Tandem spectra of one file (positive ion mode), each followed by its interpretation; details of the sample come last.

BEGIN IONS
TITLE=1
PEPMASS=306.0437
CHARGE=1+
92.9861 3
102.0559 2
130.0657 3
143.9912 15 C3H7NNaS2+
159.0918 12
160.0756 5
168.1624 3
185.0421 89
289.1158 3
306.0432 100 precursor
END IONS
Likely CN(C)C(=S)SC1OC(CO)C(O)C(O)C1O (C9H17NO5S2, [M+Na]+). Confidence 0.74. Retention time: 0.8 min.
Candidates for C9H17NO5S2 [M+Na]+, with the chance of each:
  CN(C)C(=S)SC1OC(CO)C(O)C(O)C1O, p=74%
  other, p=26%

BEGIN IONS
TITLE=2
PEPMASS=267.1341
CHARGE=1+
84.0445 11 C4H6NO+
121.0648 100 C8H9O+ (piece *CCc1ccc(O)cc1)
130.0497 16 C5H8NO3+ (piece *C(=O)CCC(N)C(=O)O)
138.0913 21 C8H12NO+ (piece *NCCc1ccc(O)cc1)
221.1293 6 C12H17N2O2+ loss of CH2O2
250.1075 22 C13H16NO4+ loss of NH3
267.1336 15 precursor
END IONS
Likely gamma-glutamyltyramine, NC(CCC(=O)NCCc1ccc(O)cc1)C(=O)O (C13H18N2O4, [M+H]+). Likely class: Carboxylic acids and derivatives. Confidence 0.72. Retention time: 0.9 min.
Candidates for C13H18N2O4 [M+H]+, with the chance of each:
  gamma-glutamyltyramine, NC(CCC(=O)NCCc1ccc(O)cc1)C(=O)O, p=72%
  NC(=O)CCC(NCCc1ccc(O)cc1)C(=O)O, p=3%
  other, p=25%

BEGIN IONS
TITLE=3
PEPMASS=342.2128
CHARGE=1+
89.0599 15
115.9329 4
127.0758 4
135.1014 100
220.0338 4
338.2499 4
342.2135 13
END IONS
Tentative formulas, best first: C14H32NO8+ (score 0.66, explains 72%). If right, neutral C14H28O8, [M+NH4]+. If C14H32NO8+: fragments: 135.1014 C6H15O3+, 127.0758 C7H11O2+, 89.0599 C4H9O2+. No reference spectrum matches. Retention time: 0.9 min.

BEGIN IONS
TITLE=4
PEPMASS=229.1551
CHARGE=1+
86.0965 59 C5H12N+
116.0706 100 C5H10NO2+
229.1546 14 precursor
END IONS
[M+H]+ of C11H20N2O3; a weak lead is H-Ile-Pro-OH, CCC(C)C(N)C(=O)N1CCCC1C(=O)O or something close to it. Likely class: Carboxylic acids and derivatives. Confidence 0.53. Retention time: 1.0 min.
Candidates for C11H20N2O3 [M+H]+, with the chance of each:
  H-Ile-Pro-OH, CCC(C)C(N)C(=O)N1CCCC1C(=O)O, p=43%
  Leucylproline, CC(C)CC(N)C(=O)N1CCCC1C(=O)O, p=21%
  other, p=36%

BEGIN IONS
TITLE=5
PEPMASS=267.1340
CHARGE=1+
84.0445 11 C4H6NO+
121.0648 100 C8H9O+ (piece *CCc1ccc(O)cc1)
130.0499 19 C5H8NO3+ (piece *C(=O)CCC(N)C(=O)O)
138.0914 25 C8H12NO+ (piece *NCCc1ccc(O)cc1)
221.1284 6 C12H17N2O2+ loss of CH2O2
250.1074 21 C13H16NO4+ loss of NH3
267.1338 16 precursor
END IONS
Likely gamma-glutamyltyramine, NC(CCC(=O)NCCc1ccc(O)cc1)C(=O)O (C13H18N2O4, [M+H]+). Likely class: Carboxylic acids and derivatives. Confidence 0.72. Retention time: 0.8 min.
Candidates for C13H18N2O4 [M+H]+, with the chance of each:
  gamma-glutamyltyramine, NC(CCC(=O)NCCc1ccc(O)cc1)C(=O)O, p=72%
  NC(=O)CCC(NCCc1ccc(O)cc1)C(=O)O, p=3%
  other, p=25%

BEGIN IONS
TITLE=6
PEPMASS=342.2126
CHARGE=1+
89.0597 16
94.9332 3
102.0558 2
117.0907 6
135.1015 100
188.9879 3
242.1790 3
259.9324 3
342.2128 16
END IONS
Tentative formulas, best first: C14H32NO8+ (score 0.76, explains 73%). If right, neutral C14H28O8, [M+NH4]+. If C14H32NO8+: peaks explained: 135.1015 C6H15O3+, 117.0907 C6H13O2+, 89.0597 C4H9O2+. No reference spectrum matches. Retention time: 0.6 min.

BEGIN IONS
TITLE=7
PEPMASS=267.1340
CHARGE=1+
84.0445 11 C4H6NO+
121.0648 100 C8H9O+ (piece *CCc1ccc(O)cc1)
130.0499 19 C5H8NO3+ (piece *C(=O)CCC(N)C(=O)O)
138.0913 22 C8H12NO+ (piece *NCCc1ccc(O)cc1)
221.1286 6 C12H17N2O2+ loss of CH2O2
250.1074 23 C13H16NO4+ loss of NH3
267.1339 14 precursor
END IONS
Likely gamma-glutamyltyramine, NC(CCC(=O)NCCc1ccc(O)cc1)C(=O)O (C13H18N2O4, [M+H]+). Likely class: Carboxylic acids and derivatives. Confidence 0.72. Retention time: 0.7 min.
Candidates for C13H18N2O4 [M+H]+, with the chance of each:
  gamma-glutamyltyramine, NC(CCC(=O)NCCc1ccc(O)cc1)C(=O)O, p=72%
  NC(=O)CCC(NCCc1ccc(O)cc1)C(=O)O, p=3%
  other, p=25%

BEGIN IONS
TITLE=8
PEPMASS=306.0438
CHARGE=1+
85.0285 2
88.0216 5 C3H6NS+
143.9912 15 C3H7NNaS2+
185.0420 83
306.0436 100 precursor
END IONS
Likely CN(C)C(=S)SC1OC(CO)C(O)C(O)C1O (C9H17NO5S2, [M+Na]+). Confidence 0.75. Retention time: 0.6 min.
Candidates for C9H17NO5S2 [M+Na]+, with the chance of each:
  CN(C)C(=S)SC1OC(CO)C(O)C(O)C1O, p=75%
  other, p=25%

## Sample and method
Organism: Cucumis melo
Instrument: Q Exactive
Material: root, end section
Treatment: Bacillus velezensis FZB42
Time: 5 days
Study: bacterized roots
Keywords: Bacterized melon roots
